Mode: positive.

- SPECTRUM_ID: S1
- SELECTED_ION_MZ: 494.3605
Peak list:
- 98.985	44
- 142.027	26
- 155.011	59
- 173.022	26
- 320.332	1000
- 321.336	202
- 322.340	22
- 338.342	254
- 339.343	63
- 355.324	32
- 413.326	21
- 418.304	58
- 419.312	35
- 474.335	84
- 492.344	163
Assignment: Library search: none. Formula candidates: C27H48N3O5+, score 0.09. RT = 7.9 min

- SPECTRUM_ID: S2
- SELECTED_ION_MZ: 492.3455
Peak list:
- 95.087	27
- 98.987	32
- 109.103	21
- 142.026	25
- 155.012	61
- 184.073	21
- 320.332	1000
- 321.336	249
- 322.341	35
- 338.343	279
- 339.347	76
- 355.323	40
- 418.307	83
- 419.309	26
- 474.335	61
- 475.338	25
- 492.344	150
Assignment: Likely the lipid LPE O-20:2 (C25H50NO6P, [M+H]+). RT = 7.9 min.
Annotated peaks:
155.012: C3H8O5P+
320.332: C22H42N+ (loss of C3H9O6P)
338.343: C22H44NO+ (loss of C3H7O5P)
355.323: C22H43O3+ (loss of C3H8NO3P)
474.335: C25H49NO5P+ (loss of H2O)
492.344: C25H51NO6P+ (precursor)

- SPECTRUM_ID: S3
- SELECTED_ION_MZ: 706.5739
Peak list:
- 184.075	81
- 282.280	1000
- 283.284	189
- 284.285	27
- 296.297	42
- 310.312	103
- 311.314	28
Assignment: Tentative composition C39H81NO7P+. Likely class: Glycerophospholipids. RT = 8.4 min.
Ranked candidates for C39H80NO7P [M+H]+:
CCCCCCCCCCCCCCCCCCOCC(O)COP(=O)(O)OCCNC(=O)CCCCCCCCCCCCCCC, p=0.06
not listed, p=0.94
Annotated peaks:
184.075: C5H15NO4P+
282.280: C18H36NO+
296.297: C19H38NO+
310.312: C20H40NO+

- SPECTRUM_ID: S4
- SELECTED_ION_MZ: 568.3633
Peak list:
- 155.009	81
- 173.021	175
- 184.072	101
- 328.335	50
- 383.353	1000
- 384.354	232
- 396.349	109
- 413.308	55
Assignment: Likely the lipid LPS 21:0 (C27H54NO9P, [M+H]+). RT = 8.5 min.
Annotated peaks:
383.353: C24H47O3+ (loss of C3H8NO6P)
396.349: C24H46NO3+ (loss of C3H9O6P)

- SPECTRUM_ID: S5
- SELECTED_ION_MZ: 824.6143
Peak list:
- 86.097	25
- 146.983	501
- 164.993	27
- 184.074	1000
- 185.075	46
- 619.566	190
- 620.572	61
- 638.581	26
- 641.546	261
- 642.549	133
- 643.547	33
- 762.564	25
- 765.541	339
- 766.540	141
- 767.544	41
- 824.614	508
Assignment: Tentative composition C45H88NNaO8P+. Likely class: Glycerophospholipids. RT = 9.1 min.
Annotated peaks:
146.983: C2H5NaO4P+
619.566: C38H76NaO4+
642.549: C39H73NNaO4+ (loss of C6H15O4P)
766.540: C41H78NNaO8P+ (loss of C4H10)
824.614: C45H88NNaO8P+ (precursor)

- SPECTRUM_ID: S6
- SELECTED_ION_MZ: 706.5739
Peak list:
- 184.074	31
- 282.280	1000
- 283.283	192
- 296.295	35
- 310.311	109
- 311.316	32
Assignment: Tentative composition C39H81NO7P+. Likely class: Glycerophospholipids. RT = 9.6 min.
Ranked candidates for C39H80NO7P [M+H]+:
CCCCCCCCCCCCCCCCCCOCC(O)COP(=O)(O)OCCNC(=O)CCCCCCCCCCCCCCC, p=0.06
not listed, p=0.94
Annotated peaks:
282.280: C18H36NO+
310.311: C20H40NO+

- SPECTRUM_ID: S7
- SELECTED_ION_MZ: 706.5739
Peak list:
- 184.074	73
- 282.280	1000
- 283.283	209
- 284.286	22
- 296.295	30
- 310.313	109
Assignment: Tentative composition C39H81NO7P+. Likely class: Glycerophospholipids. RT = 10.1 min.
Ranked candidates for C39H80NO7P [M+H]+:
CCCCCCCCCCCCCCCCCCOCC(O)COP(=O)(O)OCCNC(=O)CCCCCCCCCCCCCCC, p=0.06
not listed, p=0.94
Annotated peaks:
184.074: C5H15NO4P+
282.280: C18H36NO+
310.313: C20H40NO+

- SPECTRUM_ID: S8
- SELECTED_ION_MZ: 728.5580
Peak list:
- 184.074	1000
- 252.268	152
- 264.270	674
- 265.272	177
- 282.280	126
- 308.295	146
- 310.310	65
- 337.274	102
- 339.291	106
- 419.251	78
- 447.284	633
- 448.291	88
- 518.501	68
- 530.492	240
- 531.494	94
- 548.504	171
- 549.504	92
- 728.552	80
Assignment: Composition C41H79NO7P+; not identified further. Likely class: Glycerophospholipids. This scan alone may not settle the call. RT = 10.1 min.
Annotated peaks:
184.074: C5H15NO4P+
264.270: C18H34N+
282.280: C18H36NO+
339.291: C21H39O3+
548.504: C35H66NO3+ (loss of C6H13O4P)

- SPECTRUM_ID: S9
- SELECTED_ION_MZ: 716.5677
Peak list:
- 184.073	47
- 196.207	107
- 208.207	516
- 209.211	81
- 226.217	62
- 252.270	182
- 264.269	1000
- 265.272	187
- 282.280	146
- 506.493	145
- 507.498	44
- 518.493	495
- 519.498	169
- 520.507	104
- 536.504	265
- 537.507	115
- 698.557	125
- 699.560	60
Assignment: A weak lead: HexCer 34:1;O3, C40H77NO9, [M+H]+. This scan alone may not settle the call. RT = 10.3 min.
Annotated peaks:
196.207: C13H26N+
208.207: C14H26N+
252.270: C17H34N+
264.269: C18H34N+
282.280: C18H36NO+

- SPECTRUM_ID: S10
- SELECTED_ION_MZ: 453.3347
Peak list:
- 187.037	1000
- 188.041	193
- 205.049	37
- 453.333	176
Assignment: Tentative composition C28H46NaO3+. RT = 10.3 min.
Ranked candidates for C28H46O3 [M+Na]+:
Cc1c(O)cc2c(c1C=O)OC(C)(CCCC(C)CCCC(C)CCCC(C)C)CC2, p=0.11
Cc1cc(O)c(C=O)c2c1OC(C)(CCCC(C)CCCC(C)CCCC(C)C)CC2, p=0.10
CC(=O)c1c(O)ccc2c1OC(C)(CCCC(C)CCCC(C)CCCC(C)C)CC2, p=0.06
CC(=O)c1cc2c(cc1O)OC(C)(CCCC(C)CCCC(C)CCCC(C)C)CC2, p=0.04
not listed, p=0.69
Annotated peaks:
187.037: C9H8NaO3+
453.333: C28H46NaO3+ (precursor)

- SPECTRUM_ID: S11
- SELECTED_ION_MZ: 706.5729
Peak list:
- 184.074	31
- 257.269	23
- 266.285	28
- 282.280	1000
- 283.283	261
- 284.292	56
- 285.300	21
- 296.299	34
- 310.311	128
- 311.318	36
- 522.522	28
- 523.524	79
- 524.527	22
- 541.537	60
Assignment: Tentative composition C39H81NO7P+. RT = 10.6 min.
Ranked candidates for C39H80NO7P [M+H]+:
CCCCCCCCCCCCCCCCCCOCC(O)COP(=O)(O)OCCNC(=O)CCCCCCCCCCCCCCC, p=0.06
not listed, p=0.94
Annotated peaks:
282.280: C18H36NO+
310.311: C20H40NO+
541.537: C38H69O+ (loss of CH12NO6P)

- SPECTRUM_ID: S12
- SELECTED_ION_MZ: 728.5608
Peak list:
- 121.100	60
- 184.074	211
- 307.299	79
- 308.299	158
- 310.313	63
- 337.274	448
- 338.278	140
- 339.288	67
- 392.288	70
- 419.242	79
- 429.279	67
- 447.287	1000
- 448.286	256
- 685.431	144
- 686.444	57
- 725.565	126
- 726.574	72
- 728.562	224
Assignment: Tentative composition C41H79NO7P+. RT = 10.7 min

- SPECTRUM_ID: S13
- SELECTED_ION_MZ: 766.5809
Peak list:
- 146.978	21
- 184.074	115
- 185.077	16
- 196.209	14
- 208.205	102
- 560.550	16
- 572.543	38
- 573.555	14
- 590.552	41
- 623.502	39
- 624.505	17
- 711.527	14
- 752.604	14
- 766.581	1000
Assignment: Tentative composition C44H81NO7P+. Likely class: Glycerophospholipids. This scan alone may not settle the call. RT = 10.9 min.
Annotated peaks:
184.074: C5H15NO4P+
572.543: C38H70NO2+ (loss of C6H11O5P)
590.552: C38H72NO3+ (loss of C6H9O4P)
711.527: C40H74NO7P+•
766.581: C44H81NO7P+ (precursor)

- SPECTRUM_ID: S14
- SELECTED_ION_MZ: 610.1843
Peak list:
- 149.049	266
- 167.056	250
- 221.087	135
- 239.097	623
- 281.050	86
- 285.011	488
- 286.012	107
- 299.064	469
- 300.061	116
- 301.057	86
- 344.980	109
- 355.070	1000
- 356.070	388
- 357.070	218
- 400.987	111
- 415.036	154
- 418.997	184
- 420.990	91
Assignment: Likely siloxane background ion. RT = 11.6 min

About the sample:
Source given for the study: food metagenome
Instrument: maXis
This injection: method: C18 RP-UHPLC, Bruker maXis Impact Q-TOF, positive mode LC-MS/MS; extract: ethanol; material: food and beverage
Data set: Global Foodomics dataset 3500
